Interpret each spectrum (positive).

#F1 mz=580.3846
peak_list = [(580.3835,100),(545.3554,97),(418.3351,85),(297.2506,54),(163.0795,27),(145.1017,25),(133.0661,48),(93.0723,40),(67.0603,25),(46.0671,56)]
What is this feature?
Precursor loses C6H10O5 to 418.3351. Low-mass fragments fit 145.1017 C11H13+. Eluted at 6.4 min.

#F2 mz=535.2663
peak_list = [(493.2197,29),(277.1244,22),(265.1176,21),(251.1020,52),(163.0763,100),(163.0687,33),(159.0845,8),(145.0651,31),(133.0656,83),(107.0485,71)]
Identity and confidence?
Precursor loses C3H6 to 493.2197. Eluted at 6.4 min.

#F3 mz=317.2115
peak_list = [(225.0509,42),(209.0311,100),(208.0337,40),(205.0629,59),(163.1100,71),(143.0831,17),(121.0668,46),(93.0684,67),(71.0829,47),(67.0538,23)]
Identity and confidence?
Low-mass fragments fit 67.0538 C5H7+. Eluted at 6.6 min.

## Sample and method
Source given for the study: unidentified soil organisms
Acquired on: TripleTOF 5600
Material: soil
Method: positive mode, TripleTOF 5600
Data set: Nitrogen deposition soil samples
MassIVE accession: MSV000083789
